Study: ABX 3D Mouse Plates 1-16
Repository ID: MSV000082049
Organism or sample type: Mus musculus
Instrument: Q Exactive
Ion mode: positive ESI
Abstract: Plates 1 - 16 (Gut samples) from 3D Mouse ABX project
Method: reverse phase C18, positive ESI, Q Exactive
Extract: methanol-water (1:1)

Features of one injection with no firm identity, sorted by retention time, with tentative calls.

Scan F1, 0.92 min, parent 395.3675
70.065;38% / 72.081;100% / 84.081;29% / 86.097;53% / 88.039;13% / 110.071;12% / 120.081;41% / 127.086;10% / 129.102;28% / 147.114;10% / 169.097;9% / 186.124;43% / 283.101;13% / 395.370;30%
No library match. No confident formula. By mass alone: 169.097 C8H13N2O2+, 127.086 C6H11N2O+, 120.081 C8H10N+, 110.071 C5H8N3+, 88.039 C3H6NO2+, 86.097 C5H12N+, 84.081 C5H10N+, 72.081 C4H10N+, 70.065 C4H8N+. Commonly read as 120.081 (phenylalanine immonium), 86.097 (leucine or isoleucine immonium), 84.081 (lysine or pipecolate immonium), though other structures fit.

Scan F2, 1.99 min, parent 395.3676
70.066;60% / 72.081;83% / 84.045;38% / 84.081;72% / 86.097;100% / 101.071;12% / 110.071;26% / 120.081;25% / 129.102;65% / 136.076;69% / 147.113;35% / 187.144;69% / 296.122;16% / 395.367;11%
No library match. No confident formula. By mass alone: 147.113 C6H15N2O2+, 136.076 C8H10NO+, 120.081 C8H10N+, 110.071 C5H8N3+, 101.071 C4H9N2O+, 86.097 C5H12N+, 84.081 C5H10N+, 84.045 C4H6NO+, 72.081 C4H10N+, 70.066 C4H8N+. Commonly read as 136.076 (tyrosine immonium), 120.081 (phenylalanine immonium), 110.071 (histidine immonium), though other structures fit.

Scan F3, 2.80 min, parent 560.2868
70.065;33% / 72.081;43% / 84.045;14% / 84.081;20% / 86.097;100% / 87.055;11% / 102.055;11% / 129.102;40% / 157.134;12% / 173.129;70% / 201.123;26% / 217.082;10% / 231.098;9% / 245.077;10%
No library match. Candidate ion formulas, none certain: C31H38N5O5+ (score 0.18, explains 93%). By mass alone: 173.129 C8H17N2O2+, 157.134 C8H17N2O+, 102.055 C4H8NO2+, 87.055 C3H7N2O+, 86.097 C5H12N+, 84.081 C5H10N+, 84.045 C4H6NO+, 72.081 C4H10N+, 70.065 C4H8N+. Commonly read as 86.097 (leucine or isoleucine immonium), 84.081 (lysine or pipecolate immonium), 70.065 (proline immonium), though other structures fit.
